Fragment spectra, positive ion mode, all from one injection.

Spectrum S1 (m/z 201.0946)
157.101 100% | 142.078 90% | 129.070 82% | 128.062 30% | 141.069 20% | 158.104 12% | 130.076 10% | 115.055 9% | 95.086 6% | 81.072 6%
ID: The ion is C10H17O2S+. This ion alone may not settle the call. tR 3.2 min.

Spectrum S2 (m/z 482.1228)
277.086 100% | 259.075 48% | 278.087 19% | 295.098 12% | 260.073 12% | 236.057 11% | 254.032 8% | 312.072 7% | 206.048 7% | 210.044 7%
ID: Ranked ion formulas (unconfirmed): C20H24N3O9S+ (100% of fragment height). tR 1.5 min.

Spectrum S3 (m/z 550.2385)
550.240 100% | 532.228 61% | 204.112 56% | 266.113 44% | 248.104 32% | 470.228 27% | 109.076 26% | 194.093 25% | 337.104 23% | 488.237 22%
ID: Losses from the precursor: H2O to 532.228. Low-mass fragments fit 109.076 C6H9N2+. tR 3.2 min.

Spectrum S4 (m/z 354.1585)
175.079 100% <C8H15O2S+> | 151.039 49% <C8H7O3+> | 115.075 45% <C6H11O2+> | 199.028 18% <C5H11O6S+> | 201.101 17% | 97.065 17% <C6H9O+> | 336.150 14% <C14H26NO6S+ (loss of H2O)> | 120.081 13% <C8H10N+> | 166.086 13% <C9H12NO2+> | 176.083 13%
ID: Ion formula probably C14H28NO7S+. A better scan would help confirm this. Estimated probability 0.71. tR 2.3 min.

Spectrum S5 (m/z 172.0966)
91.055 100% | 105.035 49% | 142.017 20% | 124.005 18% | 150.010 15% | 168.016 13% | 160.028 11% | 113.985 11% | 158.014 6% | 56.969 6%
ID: Ion formula probably C8H14NO3+. tR 1.7 min.

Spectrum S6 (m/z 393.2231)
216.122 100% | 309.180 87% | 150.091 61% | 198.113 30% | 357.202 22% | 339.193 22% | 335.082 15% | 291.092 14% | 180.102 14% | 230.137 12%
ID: Losses from the precursor: 2 H2O to 357.202, 3 H2O to 339.193. tR 1.7 min.

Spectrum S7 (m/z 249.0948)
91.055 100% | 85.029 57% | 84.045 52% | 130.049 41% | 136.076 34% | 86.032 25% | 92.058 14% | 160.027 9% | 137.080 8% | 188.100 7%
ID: Ion formula probably C13H14NO4+. The selected precursor is its M+1 isotope peak. Estimated probability 0.76. tR 1.9 min.

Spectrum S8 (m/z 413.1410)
277.085 100% | 136.062 90% <C5H6N5+> | 130.050 86% <C5H8NO3+> | 259.075 47% | 162.041 43% <C6H4N5O+> | 281.100 32% <C10H13N6O4+> | 91.054 20% <C7H7+> | 84.045 17% <C4H6NO+> | 278.086 13% | 160.027 12%
ID: The ion is C15H21N6O8+. Class: Purine nucleosides. Estimated probability 0.99. tR 2.0 min.

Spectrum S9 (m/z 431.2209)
431.222 100% <C20H35N2O6S+ precursor> | 85.029 77% <C4H5O2+> | 251.128 72% <C14H19O4+> | 144.102 37% <C7H14NO2+> | 130.086 29% <C6H12NO2+> | 121.101 25% <C9H13+> | 149.096 23% <C10H13O+> | 175.111 21% <C12H15O+> | 274.109 19% | 107.086 17% <C8H11+>
ID: Ion formula probably C20H35N2O6S+. Estimated probability 0.59. tR 3.0 min.

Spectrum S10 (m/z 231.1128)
158.096 100% <C11H12N+ (loss of C2H3NO2)> | 143.073 35% <C10H9N+•> | 168.081 26% <C12H10N+ (loss of CH5NO2)> | 91.055 17% <C7H7+> | 142.018 17% | 130.066 16% <C9H8N+ indolylmethyl (quinolinium)> | 160.029 13% | 146.059 12% | 157.087 11% | 144.078 10%
ID: Likely Tetrahydroharman-3-carboxylic acid, CC1NC(C(=O)O)Cc2c1[nH]c1ccccc21 (C13H14N2O2, [M+H]+). Class: Harmala alkaloids. A better scan would help confirm this. Estimated probability 0.80. tR 1.9 min.
Ranked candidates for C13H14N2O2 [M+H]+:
- Tetrahydroharman-3-carboxylic acid, CC1NC(C(=O)O)Cc2c1[nH]c1ccccc21 80%
- not listed 20%

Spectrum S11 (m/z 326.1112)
168.103 100% <C9H14NO2+> | 181.016 35% | 199.028 32% | 169.135 31% | 152.071 25% <C8H10NO2+> | 217.039 25% | 175.080 20% | 326.109 20% <C15H17N3NaO4+ precursor> | 100.076 19% <C5H10NO+> | 262.989 18%
ID: Likely formula C15H17N3O4 ([M+Na]+, ion C15H17N3NaO4+). Class: Carboxylic acids and derivatives. Estimated probability 0.75. tR 2.4 min.
Ranked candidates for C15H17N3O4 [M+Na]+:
- indol-3-ylacetylglutamine, NC(=O)CCC(NC(=O)Cc1c[nH]c2ccccc12)C(=O)O 35%
- not listed 65%

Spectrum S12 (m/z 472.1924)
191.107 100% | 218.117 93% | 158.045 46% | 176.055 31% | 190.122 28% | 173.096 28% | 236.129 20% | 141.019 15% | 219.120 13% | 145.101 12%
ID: Ranked ion formulas (unconfirmed): C20H30N3O10+ (93% of fragment height). Low-mass fragments fit 145.101 C11H13+, 141.019 C6H5O4+. tR 3.1 min.

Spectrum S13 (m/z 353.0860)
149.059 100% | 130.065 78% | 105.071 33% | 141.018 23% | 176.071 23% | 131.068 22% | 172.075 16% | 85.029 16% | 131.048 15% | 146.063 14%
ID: Low-mass fragments fit 130.065 C9H8N+, 85.029 C4H5O2+. Possible markers: 130.065 (indole methylene). tR 2.8 min.

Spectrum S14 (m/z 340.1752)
85.029 100% <C4H5O2+> | 133.064 91% <C9H9O+> | 340.175 51% <C17H26NO6+ precursor> | 105.070 46% <C8H9+> | 161.060 34% <C10H9O2+> | 169.134 26% | 100.076 25% <C5H10NO+> | 144.102 21% <C7H14NO2+> | 235.098 18% <C13H15O4+> | 151.076 11% <C9H11O2+>
ID: A weak lead: CAR 10:4;O2, C17H25NO6, [M+H]+. Estimated probability 0.51. tR 2.8 min.

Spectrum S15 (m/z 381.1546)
159.117 100% <C12H15+> | 119.086 32% <C9H11+> | 160.121 12% | 141.018 11% <C6H5O4+> | 271.132 8% <C17H19O3+> | 173.059 7% <C11H9O2+> | 117.070 6% <C9H9+> | 199.111 4% | 171.117 3% | 215.106 3%
ID: Likely formula C19H24O8 ([M+H]+, ion C19H25O8+). Estimated probability 0.74. tR 3.4 min.

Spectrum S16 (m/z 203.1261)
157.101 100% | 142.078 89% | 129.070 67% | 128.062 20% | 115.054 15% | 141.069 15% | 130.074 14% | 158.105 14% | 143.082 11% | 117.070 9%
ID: No annotation. tR 2.9 min.

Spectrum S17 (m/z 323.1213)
132.045 100% <C8H6NO+> | 323.122 34% <C13H20N2NaO6+ precursor> | 152.032 12% <C5H7NNaO3+> | 306.094 10% <C13H17NNaO6+ (loss of NH3)> | 195.063 10% <C8H12NaO4+> | 169.058 7% <C5H10N2NaO3+> | 141.018 6% <C6H5O4+> | 123.053 6% <C4H8N2NaO+> | 131.051 6% | 85.029 6% <C4H5O2+>
ID: Likely formula C13H20N2O6 ([M+Na]+, ion C13H20N2NaO6+). Class: Carboxylic acids and derivatives. A better scan would help confirm this. Estimated probability 0.82. tR 1.0 min.

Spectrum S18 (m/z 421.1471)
245.114 100% <C13H18NaO3+> | 421.147 68% <C19H26NaO9+ precursor> | 159.117 45% <C12H15+> | 246.118 13% | 403.137 11% <C19H24NaO8+ (loss of H2O)> | 160.120 11% | 141.017 6% <C4H6NaO4+> | 169.122 6% <C10H17O2+> | 119.085 5% <C9H11+> | 193.121 4%
ID: Likely formula C19H26O9 ([M+Na]+, ion C19H26NaO9+). Estimated probability 0.71. tR 3.4 min.
Ranked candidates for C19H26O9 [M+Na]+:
- COc1ccc(CCC(=O)C(C)(C)OC2OC(C(=O)O)C(O)C(O)C2O)cc1 5%
- COc1ccc(CCC(=O)C(C)COC2OC(C(=O)O)C(O)C(O)C2O)cc1 4%
- O=C(O)CCCCCCc1ccc(OC2OC(C(=O)O)C(O)C(O)C2O)cc1 (in silico) 4%
- not listed 87%

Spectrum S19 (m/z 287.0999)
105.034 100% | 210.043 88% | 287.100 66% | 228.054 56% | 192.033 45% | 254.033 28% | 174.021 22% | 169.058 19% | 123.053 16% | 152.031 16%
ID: C13H16N2O4, seen as [M+Na]+; assigned to Phenylacetylglutamine, NC(=O)CCC(NC(=O)Cc1ccccc1)C(=O)O. tR 1.5 min.

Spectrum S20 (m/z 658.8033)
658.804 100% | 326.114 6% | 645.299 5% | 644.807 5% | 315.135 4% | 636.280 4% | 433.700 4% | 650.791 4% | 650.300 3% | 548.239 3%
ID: No confident match or formula. tR 2.5 min.

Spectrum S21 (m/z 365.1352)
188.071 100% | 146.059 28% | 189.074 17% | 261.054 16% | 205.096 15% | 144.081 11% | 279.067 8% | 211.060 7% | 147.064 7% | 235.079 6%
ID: Ion formula probably C20H22NaO5+. This ion alone may not settle the call. Some main peaks are unassigned, so the spectrum may be mixed. tR 1.1 min.

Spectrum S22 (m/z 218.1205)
81.071 100% | 95.086 92% <C7H11+> | 123.080 25% <C8H11O+ (loss of C2H9NOS)> | 99.081 25% <C6H11O+> | 79.055 11% <C6H7+> | 133.100 11% <C10H13+ (loss of H7NO2S)> | 93.071 10% <C7H9+> | 105.069 10% <C8H9+> | 198.996 8% | 174.078 7%
ID: The ion is C10H20NO2S+. Estimated probability 0.96. tR 3.2 min.

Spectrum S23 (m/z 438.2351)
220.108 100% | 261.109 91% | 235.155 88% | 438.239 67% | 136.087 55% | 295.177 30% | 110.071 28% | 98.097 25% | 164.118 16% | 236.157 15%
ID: Losses from the precursor: C8H13NO5 to 235.155. Low-mass fragments fit 136.087 C7H10N3+, 110.071 C5H8N3+, 98.097 C6H12N+. Possible markers: 110.071 (histidine immonium). tR 3.0 min.

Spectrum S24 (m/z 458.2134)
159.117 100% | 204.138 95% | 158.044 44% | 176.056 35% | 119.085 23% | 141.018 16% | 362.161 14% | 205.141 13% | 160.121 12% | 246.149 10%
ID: Low-mass fragments fit 159.117 C12H15+, 119.085 C9H11+. tR 2.9 min.

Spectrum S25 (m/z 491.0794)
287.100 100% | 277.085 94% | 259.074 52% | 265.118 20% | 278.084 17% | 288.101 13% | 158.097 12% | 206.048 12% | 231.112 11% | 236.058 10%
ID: Ranked ion formulas (unconfirmed): C18H23N2O10S2+ (100% of fragment height). Low-mass fragments fit 158.097 C11H12N+. tR 2.0 min.

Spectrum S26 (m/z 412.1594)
158.045 100% <C6H8NO4+> | 191.106 83% <C12H15O2+> | 97.028 30% <C5H5O2+> | 273.064 21% | 189.089 12% | 159.048 11% | 145.102 11% <C11H13+> | 117.070 9% <C9H9+> | 255.053 9% | 192.110 9%
ID: Likely formula C19H25NO9 ([M+H]+, ion C19H26NO9+). Estimated probability 0.71. tR 3.2 min.

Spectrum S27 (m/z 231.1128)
158.096 100% <C11H12N+ (loss of C2H3NO2)> | 168.082 49% | 143.072 48% <C10H9N+•> | 130.064 26% | 144.078 24% | 157.089 23% <C11H11N+•> | 144.045 21% <C9H6NO+ (loss of C4H9NO)> | 185.166 17% | 156.079 16% | 146.059 14%
ID: Likely Tetrahydroharman-3-carboxylic acid, CC1NC(C(=O)O)Cc2c1[nH]c1ccccc21 (C13H14N2O2, [M+H]+). Class: Harmala alkaloids. A better scan would help confirm this. Estimated probability 0.80. tR 2.4 min.
Ranked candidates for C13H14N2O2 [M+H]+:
- Tetrahydroharman-3-carboxylic acid, CC1NC(C(=O)O)Cc2c1[nH]c1ccccc21 80%
- not listed 20%

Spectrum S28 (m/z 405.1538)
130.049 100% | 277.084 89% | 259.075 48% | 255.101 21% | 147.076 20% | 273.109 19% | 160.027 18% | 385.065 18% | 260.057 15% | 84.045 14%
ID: Low-mass fragments fit 147.076 C5H11N2O3+, 130.049 C5H8NO3+. tR 1.9 min.

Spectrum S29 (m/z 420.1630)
286.142 100% <C15H21NNaO3+> | 420.163 92% <C19H27NNaO8+ precursor> | 159.117 47% <C12H15+> | 221.078 17% <C10H14NaO4+> | 402.150 17% | 316.153 16% | 287.143 14% | 133.101 13% <C10H13+> | 167.068 11% <C7H12NaO3+> | 374.158 10% <C18H25NNaO6+ (loss of CH2O2)>
ID: Likely formula C19H27NO8 ([M+Na]+, ion C19H27NNaO8+). This ion alone may not settle the call. Estimated probability 0.76. tR 3.3 min.

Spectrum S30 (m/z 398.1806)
159.116 100% <C12H15+> | 203.109 61% | 125.096 35% <C8H13O+> | 119.086 32% <C9H11+> | 204.138 30% <C13H18NO+> | 158.045 22% <C6H8NO4+> | 143.106 18% <C8H15O2+> | 195.076 17% | 160.121 13% | 85.029 12% <C4H5O2+>
ID: Likely formula C19H27NO8 ([M+H]+, ion C19H28NO8+). A better scan would help confirm this. Estimated probability 0.79. tR 3.3 min.

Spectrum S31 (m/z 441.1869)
159.117 100% <C12H15+> | 141.018 29% <C6H5O4+> | 158.045 18% <C6H8NO4+> | 160.120 16% | 244.131 8% | 119.086 8% <C9H11+> | 267.116 8% | 176.055 7% <C6H10NO5+> | 191.106 6% <C12H15O2+> | 219.061 5% <C7H11N2O6+>
ID: Ion formula probably C20H29N2O9+. This ion alone may not settle the call. Estimated probability 0.68. tR 3.4 min.

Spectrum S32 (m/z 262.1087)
158.060 100% <C10H8NO+> | 175.087 91% | 130.065 75% <C9H8N+> | 157.076 73% | 120.081 56% <C8H10N+> | 132.045 56% <C8H6NO+> | 144.993 22% | 163.003 20% | 91.055 18% <C7H7+> | 121.064 18% <C8H9O+>
ID: Ion formula probably C14H16NO4+. The call may need more than this one scan. Estimated probability 0.56. tR 2.2 min.

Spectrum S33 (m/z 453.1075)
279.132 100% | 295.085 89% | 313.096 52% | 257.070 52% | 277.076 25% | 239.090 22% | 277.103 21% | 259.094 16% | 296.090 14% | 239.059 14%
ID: Losses from the precursor: C6H8O6 to 277.076. tR 2.9 min.

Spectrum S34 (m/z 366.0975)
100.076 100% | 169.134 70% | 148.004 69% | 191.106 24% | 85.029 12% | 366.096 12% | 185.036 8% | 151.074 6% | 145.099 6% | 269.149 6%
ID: Low-mass fragments fit 169.134 C9H17N2O+, 85.029 C4H5O2+. tR 3.2 min.

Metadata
Source: Homo sapiens
Instrument: impact
Sample metadata: material: Urine; method: C18 RP-UHPLC, positive mode, Bruker Maxis Impact; clinical group: non-type 1 diabetes
Project: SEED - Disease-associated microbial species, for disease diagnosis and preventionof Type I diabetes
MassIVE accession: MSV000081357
